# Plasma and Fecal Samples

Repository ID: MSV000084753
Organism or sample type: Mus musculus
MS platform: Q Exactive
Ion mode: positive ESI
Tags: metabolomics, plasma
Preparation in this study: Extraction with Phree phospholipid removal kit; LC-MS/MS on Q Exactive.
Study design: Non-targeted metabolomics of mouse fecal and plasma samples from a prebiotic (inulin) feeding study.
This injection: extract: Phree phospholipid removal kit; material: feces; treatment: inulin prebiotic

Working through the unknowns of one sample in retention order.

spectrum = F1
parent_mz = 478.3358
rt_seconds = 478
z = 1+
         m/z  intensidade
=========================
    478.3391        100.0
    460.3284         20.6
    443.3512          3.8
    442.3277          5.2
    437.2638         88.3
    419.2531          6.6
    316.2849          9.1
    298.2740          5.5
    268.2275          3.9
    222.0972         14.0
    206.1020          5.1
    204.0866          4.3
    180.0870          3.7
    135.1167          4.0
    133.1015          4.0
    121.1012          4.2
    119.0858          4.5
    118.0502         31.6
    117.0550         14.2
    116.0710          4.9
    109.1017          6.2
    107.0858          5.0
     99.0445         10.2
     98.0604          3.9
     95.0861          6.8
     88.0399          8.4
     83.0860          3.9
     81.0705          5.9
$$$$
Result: Neutral losses: C6H10O5 to 316.2849. Fragments with one fitting formula: 119.0858 C9H11+, 118.0502 C4H8NO3+, 117.0550 C5H9O3+, 116.0710 C5H10NO2+, 109.1017 C8H13+, 107.0858 C8H11+, 99.0445 C5H7O2+, 95.0861 C7H11+, 88.0399 C3H6NO2+, 81.0705 C6H9+. Formula: undetermined. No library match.

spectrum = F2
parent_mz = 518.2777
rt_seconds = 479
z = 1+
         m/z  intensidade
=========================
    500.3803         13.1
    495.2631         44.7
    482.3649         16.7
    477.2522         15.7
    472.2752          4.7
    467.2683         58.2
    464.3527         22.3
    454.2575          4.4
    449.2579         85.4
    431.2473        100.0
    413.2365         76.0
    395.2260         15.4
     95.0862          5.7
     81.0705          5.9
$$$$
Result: Fragments with one fitting formula: 95.0862 C7H11+, 81.0705 C6H9+. Ranked ion formulas (unconfirmed): C25H44NO8S+, score 0.42. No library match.

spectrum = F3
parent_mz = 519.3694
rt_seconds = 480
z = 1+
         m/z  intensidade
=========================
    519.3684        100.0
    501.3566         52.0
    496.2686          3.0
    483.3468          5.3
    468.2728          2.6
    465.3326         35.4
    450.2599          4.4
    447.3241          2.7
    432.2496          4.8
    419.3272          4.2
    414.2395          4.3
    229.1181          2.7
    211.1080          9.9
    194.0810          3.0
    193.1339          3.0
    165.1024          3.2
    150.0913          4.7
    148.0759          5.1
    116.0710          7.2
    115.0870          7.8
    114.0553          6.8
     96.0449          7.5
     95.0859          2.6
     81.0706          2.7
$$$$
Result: Fragments with one fitting formula: 165.1024 C9H13N2O+, 116.0710 C5H10NO2+, 115.0870 C5H11N2O+, 114.0553 C5H8NO2+, 96.0449 C5H6NO+, 81.0706 C6H9+. Formula: undetermined. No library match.

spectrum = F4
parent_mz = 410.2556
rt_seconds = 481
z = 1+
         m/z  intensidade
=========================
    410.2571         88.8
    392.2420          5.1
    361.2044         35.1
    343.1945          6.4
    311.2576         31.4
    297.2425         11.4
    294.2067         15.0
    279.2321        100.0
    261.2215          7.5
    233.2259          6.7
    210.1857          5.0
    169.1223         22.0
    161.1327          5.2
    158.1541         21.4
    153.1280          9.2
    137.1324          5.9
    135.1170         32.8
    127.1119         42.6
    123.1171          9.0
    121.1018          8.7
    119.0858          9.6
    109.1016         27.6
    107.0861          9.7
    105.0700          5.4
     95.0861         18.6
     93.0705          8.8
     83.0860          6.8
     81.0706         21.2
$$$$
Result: Fragments with one fitting formula: 161.1327 C12H17+, 158.1541 C9H20NO+, 153.1280 C10H17O+, 137.1324 C10H17+, 135.1170 C10H15+, 127.1119 C8H15O+, 123.1171 C9H15+, 121.1018 C9H13+, 119.0858 C9H11+, 109.1016 C8H13+, 107.0861 C8H11+, 105.0700 C8H9+, 95.0861 C7H11+, 93.0705 C7H9+, 83.0860 C6H11+, 81.0706 C6H9+. Formula: undetermined. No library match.

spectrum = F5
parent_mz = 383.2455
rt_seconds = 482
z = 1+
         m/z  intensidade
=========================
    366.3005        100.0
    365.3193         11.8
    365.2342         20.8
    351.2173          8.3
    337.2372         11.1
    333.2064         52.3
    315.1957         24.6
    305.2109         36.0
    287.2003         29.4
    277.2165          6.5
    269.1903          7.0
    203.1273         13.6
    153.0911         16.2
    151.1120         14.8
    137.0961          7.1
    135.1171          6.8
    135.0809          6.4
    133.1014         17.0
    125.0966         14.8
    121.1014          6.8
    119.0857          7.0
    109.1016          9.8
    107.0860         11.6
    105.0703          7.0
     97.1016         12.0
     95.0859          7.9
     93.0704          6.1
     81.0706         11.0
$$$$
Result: Fragments with one fitting formula: 151.1120 C10H15O+, 135.1171 C10H15+, 135.0809 C9H11O+, 133.1014 C10H13+, 125.0966 C8H13O+, 121.1014 C9H13+, 119.0857 C9H11+, 109.1016 C8H13+, 107.0860 C8H11+, 105.0703 C8H9+, 97.1016 C7H13+, 95.0859 C7H11+, 93.0704 C7H9+, 81.0706 C6H9+. Formula: undetermined. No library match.

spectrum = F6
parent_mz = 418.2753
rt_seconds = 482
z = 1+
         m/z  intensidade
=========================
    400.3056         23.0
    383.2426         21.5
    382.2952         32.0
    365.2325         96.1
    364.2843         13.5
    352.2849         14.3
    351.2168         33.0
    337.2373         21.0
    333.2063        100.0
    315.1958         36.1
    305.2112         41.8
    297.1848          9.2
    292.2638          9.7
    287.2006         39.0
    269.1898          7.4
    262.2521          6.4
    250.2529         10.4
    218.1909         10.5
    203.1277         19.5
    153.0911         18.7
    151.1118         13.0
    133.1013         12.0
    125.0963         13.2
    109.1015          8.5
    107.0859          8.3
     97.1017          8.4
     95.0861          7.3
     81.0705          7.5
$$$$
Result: Fragments with one fitting formula: 133.1013 C10H13+, 125.0963 C8H13O+, 109.1015 C8H13+, 107.0859 C8H11+, 97.1017 C7H13+, 95.0861 C7H11+, 81.0705 C6H9+. Formula: undetermined. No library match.

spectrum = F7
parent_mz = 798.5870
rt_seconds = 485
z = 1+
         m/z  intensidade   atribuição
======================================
    391.2841        100.0  C24H39O4+
    373.2737         85.0  C24H37O3+
    355.2630         61.5  C24H35O2+
    337.2524         19.6   C24H33O+
    319.2418          5.6    C24H31+
    309.2575         71.2    C23H33+
    215.1792          4.2    C16H23+
    149.1325          4.7    C11H17+
    145.1012         11.9    C11H13+
$$$$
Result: [2M+NH4]+ of C24H38O4; probably 12-Ketolithocholic acid, CC(CCC(=O)O)C1CCC2C3CCC4CC(O)CCC4(C)C3CC(=O)C12C or a near isomer. Class: Steroids and steroid derivatives. This ion alone may not settle the call.

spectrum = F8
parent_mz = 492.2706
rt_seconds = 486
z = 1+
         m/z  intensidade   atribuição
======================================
    492.2655          8.0 C25H38N3O7+ (precursor)
    333.1810        100.0 C18H25N2O4+
    315.1702          4.7 C18H23N2O3+
    289.1547         15.9 C16H21N2O3+
    287.1755         19.3 C17H23N2O2+
    259.1807          7.2 C16H23N2O+
    243.1494         14.0 C15H19N2O+
    215.1391          4.6 C10H19N2O3+
    174.0915         15.8  C11H12NO+
    169.1338          8.3  C9H17N2O+
    158.1176          8.9  C8H16NO2+
    132.1021          4.8  C6H14NO2+
    112.1125          4.0    C7H14N+
     91.0547          5.4      C7H7+
     86.0970          9.3    C5H12N+
$$$$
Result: Tentative composition C25H38N3O7+.

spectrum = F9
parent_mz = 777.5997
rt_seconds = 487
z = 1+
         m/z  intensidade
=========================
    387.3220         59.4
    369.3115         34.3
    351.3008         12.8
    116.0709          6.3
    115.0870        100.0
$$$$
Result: Fragments with one fitting formula: 116.0709 C5H10NO2+, 115.0870 C5H11N2O+. Formula: undetermined. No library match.

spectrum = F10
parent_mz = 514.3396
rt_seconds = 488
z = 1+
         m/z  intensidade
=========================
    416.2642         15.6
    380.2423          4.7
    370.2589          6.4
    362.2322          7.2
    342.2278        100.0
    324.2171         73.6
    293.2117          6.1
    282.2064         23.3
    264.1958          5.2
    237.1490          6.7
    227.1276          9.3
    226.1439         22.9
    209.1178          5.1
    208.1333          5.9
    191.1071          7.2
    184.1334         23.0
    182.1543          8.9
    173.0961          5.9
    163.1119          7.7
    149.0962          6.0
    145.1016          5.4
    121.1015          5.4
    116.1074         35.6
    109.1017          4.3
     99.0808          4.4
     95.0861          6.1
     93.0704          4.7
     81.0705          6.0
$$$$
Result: Fragments with one fitting formula: 163.1119 C11H15O+, 149.0962 C10H13O+, 145.1016 C11H13+, 121.1015 C9H13+, 116.1074 C6H14NO+, 95.0861 C7H11+, 81.0705 C6H9+. Ranked ion formulas (unconfirmed): C27H48NO8+, score 0.17. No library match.

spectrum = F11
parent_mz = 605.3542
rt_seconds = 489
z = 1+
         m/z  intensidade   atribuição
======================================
    605.3492          4.4 C31H49N4O8+ (precursor)
    333.1809        100.0 C18H25N2O4+
    287.1754         22.7 C17H23N2O2+
    259.1806          6.7 C16H23N2O+
    243.1494         10.9 C15H19N2O+
    174.0915          6.2  C11H12NO+
    169.1336          6.4  C9H17N2O+
    158.1176          8.6  C8H16NO2+
     86.0971         13.5    C5H12N+
$$$$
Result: Tentative composition C31H49N4O8+.

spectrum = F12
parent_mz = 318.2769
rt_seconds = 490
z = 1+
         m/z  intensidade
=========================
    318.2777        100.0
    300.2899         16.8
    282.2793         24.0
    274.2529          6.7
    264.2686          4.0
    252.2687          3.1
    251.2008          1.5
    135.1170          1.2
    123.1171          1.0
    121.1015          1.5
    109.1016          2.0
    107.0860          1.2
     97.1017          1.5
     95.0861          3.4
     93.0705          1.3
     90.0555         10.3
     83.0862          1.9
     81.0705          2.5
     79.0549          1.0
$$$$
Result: Fragments with one fitting formula: 109.1016 C8H13+, 97.1017 C7H13+, 95.0861 C7H11+, 93.0705 C7H9+, 90.0555 C3H8NO2+, 83.0862 C6H11+, 81.0705 C6H9+. Formula: undetermined. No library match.

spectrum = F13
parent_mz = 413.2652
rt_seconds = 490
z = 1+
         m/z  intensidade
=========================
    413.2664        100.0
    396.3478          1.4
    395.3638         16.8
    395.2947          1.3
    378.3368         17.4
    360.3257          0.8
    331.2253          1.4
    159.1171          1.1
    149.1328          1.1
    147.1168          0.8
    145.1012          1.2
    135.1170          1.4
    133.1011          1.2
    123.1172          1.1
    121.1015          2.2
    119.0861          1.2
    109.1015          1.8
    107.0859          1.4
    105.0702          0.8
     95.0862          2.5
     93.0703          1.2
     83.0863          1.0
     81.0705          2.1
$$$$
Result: Ion formula C24H38NaO4+; adduct and structure open. This ion alone may not settle the call.

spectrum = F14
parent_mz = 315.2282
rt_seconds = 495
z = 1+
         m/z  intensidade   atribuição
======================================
    315.2299        100.0 C19H32NaO2+ (precursor)
    279.2319         54.8  C18H31O2+
    269.1897         22.9
    261.2204         15.4 C16H30NaO+
    247.1702         17.5
    211.1487         10.7
    187.1477         18.7    C14H19+
    187.1121         26.3
    173.1329          9.9    C13H17+
    161.1326         14.9    C12H17+
    159.1173         10.2    C12H15+
    149.1330         13.3    C11H17+
    149.0961         48.4   C10H13O+
    145.1014         19.9    C11H13+
    137.1326         10.7    C10H17+
    135.1167         16.2    C10H15+
    133.1013         17.4    C10H13+
    131.0857         13.1    C10H11+
    123.1171         17.8     C9H15+
    121.1014         24.7     C9H13+
    119.0861         15.2     C9H11+
    109.1017         37.1     C8H13+
    107.0859         20.1     C8H11+
     95.0861         68.4     C7H11+
     93.0704         13.2      C7H9+
     83.0863         14.9     C6H11+
     81.0705         56.8      C6H9+
     79.0549         10.9      C6H7+
$$$$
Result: Tentative composition C19H32NaO2+.

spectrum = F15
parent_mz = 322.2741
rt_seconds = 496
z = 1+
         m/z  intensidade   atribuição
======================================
    322.2738        100.0 C20H36NO2+ (precursor)
    305.2467         14.1  C20H33O2+
    304.2627         18.8  C20H34NO+
    261.2214         38.8   C18H29O+
    243.2110         32.4    C18H27+
    177.1637         24.8    C13H21+
    173.1323         10.2    C13H17+
    166.0944         24.8
    165.0911         17.6  C10H13O2+
    163.1482         13.4    C12H19+
    159.1170         12.7    C12H15+
    149.1325         18.8    C11H17+
    145.1013         11.5    C11H13+
    135.1169         21.6    C10H15+
    133.1013         12.1    C10H13+
    131.0856         13.0    C10H11+
    123.1170         14.1     C9H15+
    121.1015         34.1     C9H13+
    119.0857          9.8     C9H11+
    109.1016         34.6     C8H13+
    107.0860         29.4     C8H11+
    105.0702         10.4      C8H9+
     95.0860         62.0     C7H11+
     93.0704         36.0      C7H9+
     91.0549         14.6      C7H7+
     83.0861         12.4     C6H11+
     81.0705         54.6      C6H9+
     79.0549         18.9      C6H7+
$$$$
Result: A weak lead: NAE 18:3, C20H35NO2, [M+H]+.
